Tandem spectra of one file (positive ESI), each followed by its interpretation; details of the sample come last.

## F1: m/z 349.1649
**above 50% of base peak** 89.060 [C4H9O2+], 138.128
**10-50%** 93.070 [C7H9+], 95.086 [C7H11+], 109.101 [C8H13+], 121.101 [C9H13+], 133.086 [C6H13O3+], 171.117 [C13H15+], 182.154, 195.123 [C8H19O5+], 243.138 [C16H19O2+], 285.149 [C18H21O3+ loss of CH2O2 + H2O], 303.159 [C18H23O4+ loss of CH2O2], 313.180, 331.154 [C19H23O5+ loss of H2O], 331.191, 332.243, 349.164 [precursor]
Call: Likely formula C19H24O6 ([M+H]+, ion C19H25O6+). (p = 0.85). Eluted at 7.3 min.
Structure candidates for C19H24O6 [M+H]+, most likely first: Abyssomicin I, CC1CCC(=O)C2=C3OC4(C)C(C)CC3(OC2=O)C(C=CC1O)C4O: 8%; Abybetaomicin H, CC1CC(C)C(=O)C2=C3OC4C(C)CC3(OC2=O)C(CCC1=O)C4O: 3%; something else: 89%

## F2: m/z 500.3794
**above 50% of base peak** 117.091 [C6H13O2+]
**10-50%** 115.075 [C6H11O2+], 175.133 [C9H19O3+], 233.175 [C12H25O4+]
**below 10%** 81.070, 89.060, 97.065, 99.080 [C6H11O+], 101.096 [C6H13O+], 131.070, 133.086, 157.123, 251.186, 291.217, 309.229, 447.346, 464.283, 483.353
Call: Likely PPG (8), CC(O)COC(C)COC(C)COC(C)COC(C)COC(C)COC(C)COC(C)CO (C24H50O9, [M+NH4]+). (p = 0.77). Eluted at 7.7 min.
Structure candidates for C24H50O9 [M+NH4]+, most likely first: PPG (8), CC(O)COC(C)COC(C)COC(C)COC(C)COC(C)COC(C)COC(C)CO: 77%; OCCCOCCCOCCCOCCCOCCCOCCCOCCCOCCCO: 5%; CC(O)COC(C)COC(C)COC(C)COCC(C)OCC(C)OCC(C)OCC(C)O: 4%; something else: 14%

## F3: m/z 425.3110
**above 50% of base peak** 117.091 [C6H13O2+]
**10-50%** 115.075 [C6H11O2+], 175.133 [C9H19O3+]
**below 10%** 81.070 [C6H9+], 93.070 [C7H9+], 95.049 [C6H7O+], 95.086 [C7H11+], 97.065 [C6H9O+], 99.081 [C6H11O+], 101.096 [C6H13O+], 107.086 [C8H11+], 109.065 [C7H9O+], 119.086 [C9H11+], 123.080 [C8H11O+], 135.081 [C9H11O+], 145.101 [C11H13+], 159.117 [C12H15+], 161.096 [C11H13O+]
Call: [M+H]+ of C21H44O8; probably PPG (7), CC(O)COC(C)COC(C)COC(C)COC(C)COC(C)COC(C)CO or a near isomer. (p = 0.79). Eluted at 7.1 min.
Structure candidates for C21H44O8 [M+H]+, most likely first: PPG (7), CC(O)COC(C)COC(C)COC(C)COC(C)COC(C)COC(C)CO: 29%; CC(O)COCC(C)OCC(C)OCC(C)OCC(C)OCC(C)OCC(C)O: 5%; OCCCOCCCOCCCOCCCOCCCOCCCOCCCO: 4%; something else: 62%

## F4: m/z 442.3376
**above 50% of base peak** 117.091 [C6H13O2+]
**10-50%** 115.075 [C6H11O2+], 175.133 [C9H19O3+], 233.175 [C12H25O4+]
**below 10%** 81.070, 97.065, 99.080 [C6H11O+], 101.096 [C6H13O+], 117.055, 131.070, 157.122, 251.185, 291.217, 425.311 [C21H45O8+ loss of NH3]
Call: Tentatively PPG (7), CC(O)COC(C)COC(C)COC(C)COC(C)COC(C)COC(C)CO (C21H44O8, [M+NH4]+). Class: Organooxygen compounds. (p = 0.67). Eluted at 7.1 min.
Structure candidates for C21H44O8 [M+NH4]+, most likely first: PPG (7), CC(O)COC(C)COC(C)COC(C)COC(C)COC(C)COC(C)CO: 67%; CC(O)COCC(C)OCC(C)OCC(C)OCC(C)OCC(C)OCC(C)O: 4%; something else: 29%

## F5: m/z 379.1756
**above 50% of base peak** 291.134, 315.160 [C19H23O4+ loss of CH2O2 + H2O], 343.155 [C20H23O5+ loss of 2 H2O], 361.166 [C20H25O6+ loss of H2O]
**10-50%** 109.065 [C7H9O+], 119.086 [C9H11+], 133.101 [C10H13+], 157.101 [C12H13+], 159.117 [C12H15+], 171.117 [C13H15+], 173.096 [C12H13O+], 199.112 [C14H15O+], 241.123 [C16H17O2+], 255.138 [C17H19O2+], 269.154 [C18H21O2+], 273.120, 297.149 [C19H21O3+ loss of CH6O4], 351.155
Call: Likely formula C20H26O7 ([M+H]+, ion C20H27O7+). (p = 0.94). Eluted at 5.9 min.

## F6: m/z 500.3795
**above 50% of base peak** 117.091 [C6H13O2+]
**10-50%** 87.044 [C4H7O2+], 89.060 [C4H9O2+ (piece *COC(C)CO)], 115.075 [C6H11O2+], 133.086 [C6H13O3+], 175.133 [C9H19O3+], 183.138 [C11H19O2+], 201.149 [C11H21O3+], 233.175 [C12H25O4+]
**below 10%** 81.070, 97.065 [C6H9O+], 99.081 [C6H11O+], 101.096 [C6H13O+], 117.055 [C5H9O3+], 145.086, 291.216, 327.200, 483.353
Call: Likely PPG (8), CC(O)COC(C)COC(C)COC(C)COC(C)COC(C)COC(C)COC(C)CO (C24H50O9, [M+NH4]+). Class: Organooxygen compounds. (p = 0.72). Eluted at 7.8 min.
Structure candidates for C24H50O9 [M+NH4]+, most likely first: PPG (8), CC(O)COC(C)COC(C)COC(C)COC(C)COC(C)COC(C)COC(C)CO: 72%; OCCCOCCCOCCCOCCCOCCCOCCCOCCCOCCCO: 5%; CC(O)COC(C)COC(C)COC(C)COCC(C)OCC(C)OCC(C)OCC(C)O: 4%; something else: 19%

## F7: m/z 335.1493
**above 50% of base peak** 157.101 [C12H13+], 159.117 [C12H15+], 171.117 [C13H15+], 229.122 [C15H17O2+], 243.138 [C16H19O2+ loss of C2H4O4], 271.133 [C17H19O3+ loss of CH2O2 + H2O], 271.169, 289.144 [C17H21O4+ loss of CH2O2], 299.165, 317.139 [C18H21O5+ loss of H2O], 317.175, 335.149 [precursor]
**10-50%** 105.070 [C8H9+], 107.086 [C8H11+], 119.086 [C9H11+], 145.101 [C11H13+], 173.096 [C12H13O+], 187.112 [C13H15O+]
Call: Likely formula C18H22O6 ([M+H]+, ion C18H23O6+). (p = 0.74). Eluted at 6.3 min.

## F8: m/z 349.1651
**above 50% of base peak** 157.102 [C12H13+], 257.154 [C17H21O2+ loss of C2H4O4], 281.150, 285.149 [C18H21O3+ loss of CH2O2 + H2O], 303.160 [C18H23O4+ loss of CH2O2], 313.144 [C19H21O4+ loss of 2 H2O], 331.156, 349.169 [precursor]
**10-50%** 109.065 [C7H9O+], 147.092, 171.117 [C13H15+], 173.096 [C12H13O+], 187.112 [C13H15O+], 199.112 [C14H15O+], 225.128 [C16H17O+], 243.138 [C16H19O2+], 267.138 [C18H19O2+ loss of CH6O4], 271.133 [C17H19O3+ loss of C2H6O3]
Call: Likely formula C19H24O6 ([M+H]+, ion C19H25O6+). (p = 0.90). Eluted at 5.5 min.

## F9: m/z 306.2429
**above 50% of base peak** 306.243 [precursor]
**10-50%** 91.054 [C7H7+], 214.180 [C12H24NO2+ loss of C7H8]
**below 10%** 151.076, 239.092, 246.112, 260.131, 265.144, 270.155, 274.106, 288.127, 288.163
Call: Likely formula C19H32NO2 ([M]+, ion C19H32NO2+). (p = 0.86). Eluted at 6.4 min.
Structure candidates, most likely first: C[N+](C)(CCCCCCCCCC(=O)O)Cc1ccccc1 as [M]+ (in silico): 16%; O=C(O)CCCCCCCCCCCNCc1ccccc1 as [M+H]+ (in silico): 3%; something else: 81%

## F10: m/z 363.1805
**above 50% of base peak** 299.205
**10-50%** 105.070 [C8H9+], 119.086 [C9H11+], 157.101 [C12H13+], 171.117 [C13H15+], 173.096 [C12H13O+], 183.117 [C14H15+], 197.133 [C15H17+], 257.153 [C17H21O2+], 281.154 [C19H21O2+ loss of CH6O4], 285.149 [C18H21O3+ loss of C2H6O3], 299.165 [C19H23O3+ loss of CH2O2 + H2O], 303.160 [C18H23O4+ loss of C2H4O2], 317.175 [C19H25O4+ loss of CH2O2], 327.160 [C20H23O4+ loss of 2 H2O], 345.133, 345.171 [C20H25O5+ loss of H2O], 363.183 [precursor]
Call: Likely formula C20H26O6 ([M+H]+, ion C20H27O6+). (p = 0.86). Eluted at 6.2 min.

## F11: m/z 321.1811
**above 50% of base peak** 150.055 [C8H8NO2+], 257.154, 275.164, 289.155 [C16H21N2O3+ loss of CH4O], 303.160
**10-50%** 107.086 [C8H11+], 119.086 [C9H11+], 122.060 [C7H8NO+], 133.101 [C10H13+], 138.091 [C8H12NO+], 145.101 [C11H13+], 157.101 [C12H13+], 159.117 [C12H15+], 171.117 [C13H15+], 173.096 [C12H13O+], 243.138 [C16H19O2+ loss of CH6N2O2], 272.128 [C16H18NO3+ loss of CH7NO], 285.149
Call: Ion formula probably C17H25N2O4+. (p = 0.56). Eluted at 6.8 min.

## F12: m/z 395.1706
**above 50% of base peak** 109.065 [C7H9O+], 119.086 [C9H11+], 135.080 [C9H11O+], 145.101 [C11H13+], 157.101 [C12H13+], 171.117 [C13H15+], 173.096 [C12H13O+], 215.107 [C14H15O2+], 229.123 [C15H17O2+], 257.118 [C16H17O3+], 271.133 [C17H19O3+], 285.149 [C18H21O3+], 299.128 [C18H19O4+ loss of C2H8O4], 313.143 [C19H21O4+ loss of CH6O4], 317.139 [C18H21O5+ loss of C2H6O3], 331.154 [C19H23O5+ loss of CH2O2 + H2O], 377.158, 395.168 [precursor]
Call: Likely formula C20H26O8 ([M+H]+, ion C20H27O8+). (p = 0.92). Eluted at 6.1 min.

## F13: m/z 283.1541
**above 50% of base peak** 107.086 [C8H11+], 113.060 [C6H9O2+], 123.080 [C8H11O+], 161.096 [C11H13O+], 181.086 [C10H13O3+], 205.122 [C13H17O2+ loss of C2H6O3], 223.132 [C13H19O3+ loss of C2H4O2], 247.133 [C15H19O3+ loss of 2 H2O], 265.143 [C15H21O4+ loss of H2O]
**10-50%** 119.086 [C9H11+], 159.117 [C12H15+], 163.076 [C10H11O2+], 163.112 [C11H15O+], 177.091 [C11H13O2+], 177.128 [C12H17O+], 189.091 [C12H13O2+ loss of C3H10O3], 205.086 [C12H13O3+ loss of C3H10O2], 219.138 [C14H19O2+ loss of CH2O2 + H2O]
Call: Likely formula C15H22O5 ([M+H]+, ion C15H23O5+). (p = 0.90). Eluted at 6.8 min.

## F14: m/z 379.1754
**above 50% of base peak** 93.070 [C7H9+], 95.086 [C7H11+], 105.070 [C8H9+], 107.086 [C8H11+], 109.065 [C7H9O+], 119.086 [C9H11+], 123.080 [C8H11O+], 145.101 [C11H13+], 157.101 [C12H13+], 159.117 [C12H15+], 171.117 [C13H15+], 175.109, 255.138 [C17H19O2+], 301.144 [C18H21O4+ loss of C2H6O3], 315.159 [C19H23O4+ loss of CH2O2 + H2O], 343.191, 361.163, 379.174 [precursor]
Call: Likely formula C20H26O7 ([M+H]+, ion C20H27O7+). (p = 0.90). Eluted at 7.4 min.

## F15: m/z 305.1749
**above 50% of base peak** 138.128, 287.164 [C18H23O3+ loss of H2O], 305.175 [precursor]
**10-50%** 89.060, 93.070 [C7H9+], 107.086 [C8H11+], 119.086 [C9H11+], 145.101 [C11H13+], 157.101 [C12H13+], 159.117 [C12H15+], 171.117 [C13H15+], 185.133 [C14H17+], 191.107 [C12H15O2+], 199.112 [C14H15O+], 241.159 [C17H21O+ loss of CH2O2 + H2O], 245.154 [C16H21O2+ loss of C2H4O2], 259.169 [C17H23O2+ loss of CH2O2], 269.154 [C18H21O2+ loss of 2 H2O]
Call: The ion is C18H25O4+. (p = 1.00). Eluted at 7.1 min.

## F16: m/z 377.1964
**above 50% of base peak** 105.070 [C8H9+], 107.086 [C8H11+], 109.065 [C7H9O+], 119.086 [C9H11+], 133.102 [C10H13+], 145.101 [C11H13+], 157.101 [C12H13+], 159.117 [C12H15+], 171.117 [C13H15+], 183.117 [C14H15+], 299.165 [C19H23O3+ loss of C2H6O3], 313.181 [C20H25O3+ loss of CH2O2 + H2O], 341.176 [C21H25O4+ loss of 2 H2O], 345.139, 359.187 [C21H27O5+ loss of H2O], 377.195 [precursor]
**10-50%** 135.080 [C9H11O+], 359.149
Call: Likely formula C21H28O6 ([M+H]+, ion C21H29O6+). (p = 0.84). Eluted at 7.4 min.
Structure candidates for C21H28O6 [M+H]+, most likely first: picrasin B, COC1=C(C)C2CC(=O)OC3CC4C(C)CC(O)C(=O)C4(C)C(C1=O)C32C: 16%; COC1=CC(C)C2CC3OC(=O)CC4C(C)C(=O)C(O)C(C2(C)C1=O)C34C: 4%; something else: 80%

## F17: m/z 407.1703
**above 50% of base peak** 95.049 [C6H7O+], 105.070 [C8H9+], 107.086 [C8H11+], 109.065 [C7H9O+], 119.086 [C9H11+], 135.081 [C9H11O+], 145.101 [C11H13+], 157.101 [C12H13+], 283.133 [C18H19O3+], 297.149 [C19H21O3+], 301.143 [C18H21O4+], 325.143 [C20H21O4+ loss of CH6O4], 329.140 [C19H21O5+ loss of C2H6O3], 343.155 [C20H23O5+ loss of CH2O2 + H2O], 361.165 [C20H25O6+ loss of CH2O2], 371.147, 389.158, 407.172 [precursor]
Call: Likely formula C21H26O8 ([M+H]+, ion C21H27O8+). (p = 0.81). Eluted at 5.6 min.

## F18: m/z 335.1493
**above 50% of base peak** 229.121, 243.137 [C16H19O2+ loss of C2H4O4], 271.133 [C17H19O3+ loss of CH2O2 + H2O], 285.124, 289.144 [C17H21O4+ loss of CH2O2], 299.165, 303.134, 317.139 [C18H21O5+ loss of H2O], 317.176, 335.150 [precursor]
**10-50%** 145.101 [C11H13+], 157.102 [C12H13+], 159.117 [C12H15+], 173.096 [C12H13O+], 187.112 [C13H15O+], 257.126, 271.169, 275.129 [C16H19O4+ loss of C2H4O2]
Call: Likely formula C18H22O6 ([M+H]+, ion C18H23O6+). (p = 0.74). Eluted at 5.9 min.

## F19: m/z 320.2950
**above 50% of base peak** 320.295 [precursor]
**10-50%** 91.054 [C7H7+], 228.232 [C14H30NO+ loss of C7H8]
**below 10%** 210.222, 212.237 [C14H30N+], 228.198, 284.258, 303.160
Call: Likely formula C21H38NO ([M]+, ion C21H38NO+). Class: Benzene and substituted derivatives. (p = 0.92). Eluted at 7.9 min.
Structure candidates for C21H38NO [M]+, most likely first: benzyl-(12-hydroxydodecyl)-dimethylazanium, C[N+](C)(CCCCCCCCCCCCO)Cc1ccccc1: 30%; benzyl-(2-hydroxydodecyl)-dimethylazanium, CCCCCCCCCCC(O)C[N+](C)(C)Cc1ccccc1: 12%; benzyl-(11-hydroxydodecyl)-dimethylazanium, CC(O)CCCCCCCCCC[N+](C)(C)Cc1ccccc1: 10%; something else: 48%

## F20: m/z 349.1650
**above 50% of base peak** 157.101 [C12H13+], 164.071, 182.118, 285.149 [C18H21O3+ loss of CH2O2 + H2O], 303.160 [C18H23O4+ loss of CH2O2], 313.144 [C19H21O4+ loss of 2 H2O], 331.155 [C19H23O5+ loss of H2O], 349.166 [precursor]
**10-50%** 119.086 [C9H11+], 145.101 [C11H13+], 171.117 [C13H15+], 196.097, 197.133 [C15H17+], 229.122 [C15H17O2+], 239.143 [C17H19O+], 243.138 [C16H19O2+], 257.153 [C17H21O2+ loss of C2H4O4], 271.133 [C17H19O3+ loss of C2H6O3]
Call: Likely formula C19H24O6 ([M+H]+, ion C19H25O6+). (p = 0.86). Eluted at 6.1 min.

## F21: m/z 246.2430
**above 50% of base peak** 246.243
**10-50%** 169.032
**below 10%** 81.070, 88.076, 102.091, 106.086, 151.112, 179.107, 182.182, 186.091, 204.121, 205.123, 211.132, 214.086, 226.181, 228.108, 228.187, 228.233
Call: The ion is C14H32NO2+. Eluted at 7.4 min.

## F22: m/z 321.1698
**above 50% of base peak** 117.102, 257.154 [C17H21O2+ loss of CH2O2 + H2O], 303.160 [C18H23O4+ loss of H2O], 321.170 [precursor]
**10-50%** 100.076, 119.086 [C9H11+], 133.101 [C10H13+], 145.101 [C11H13+], 157.101 [C12H13+], 159.117 [C12H15+], 171.117 [C13H15+], 173.096 [C12H13O+], 173.132 [C13H17+], 215.143 [C15H19O+], 243.138 [C16H19O2+ loss of C2H6O3], 261.148 [C16H21O3+ loss of C2H4O2], 275.164 [C17H23O3+ loss of CH2O2], 285.149 [C18H21O3+ loss of 2 H2O]
Call: Likely formula C18H24O5 ([M+H]+, ion C18H25O5+). (p = 0.88). Eluted at 6.7 min.

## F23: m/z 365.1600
**above 50% of base peak** 105.070 [C8H9+], 157.101 [C12H13+], 171.117 [C13H15+], 173.096 [C12H13O+], 199.112 [C14H15O+], 213.128 [C15H17O+], 241.122 [C16H17O2+], 255.138 [C17H19O2+], 259.133 [C16H19O3+], 283.133 [C18H19O3+ loss of CH6O4], 301.144 [C18H21O4+ loss of CH2O2 + H2O], 319.155 [C18H23O5+ loss of CH2O2], 329.138 [C19H21O5+ loss of 2 H2O], 347.151, 347.230, 365.162 [precursor]
**10-50%** 227.107 [C15H15O2+], 329.176
Call: Likely formula C19H24O7 ([M+H]+, ion C19H25O7+). (p = 0.87). Eluted at 5.7 min.

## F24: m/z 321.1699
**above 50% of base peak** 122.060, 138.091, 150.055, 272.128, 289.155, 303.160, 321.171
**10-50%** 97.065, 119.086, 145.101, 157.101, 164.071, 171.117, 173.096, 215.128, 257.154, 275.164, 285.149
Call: Likely calcium adduct ion: CaC12H29N2O5+. (p = 0.59). Eluted at 6.8 min.

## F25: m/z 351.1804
**above 50% of base peak** 123.117 [C9H15+], 210.925, 287.164 [C18H23O3+ loss of CH2O2 + H2O], 333.035, 333.170 [C19H25O5+ loss of H2O]
**10-50%** 107.086 [C8H11+], 119.086 [C9H11+], 121.101 [C9H13+], 133.101 [C10H13+], 145.101 [C11H13+], 157.101 [C12H13+], 159.117 [C12H15+], 171.117 [C13H15+], 269.154 [C18H21O2+ loss of CH6O4], 273.149 [C17H21O3+ loss of C2H6O3], 305.175 [C18H25O4+ loss of CH2O2], 315.159 [C19H23O4+ loss of 2 H2O], 351.180 [precursor]
Call: Likely formula C19H26O6 ([M+H]+, ion C19H27O6+). (p = 0.87). Eluted at 6.9 min.

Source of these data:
Source given for the study: environmental samples
MS platform: Q Exactive
Study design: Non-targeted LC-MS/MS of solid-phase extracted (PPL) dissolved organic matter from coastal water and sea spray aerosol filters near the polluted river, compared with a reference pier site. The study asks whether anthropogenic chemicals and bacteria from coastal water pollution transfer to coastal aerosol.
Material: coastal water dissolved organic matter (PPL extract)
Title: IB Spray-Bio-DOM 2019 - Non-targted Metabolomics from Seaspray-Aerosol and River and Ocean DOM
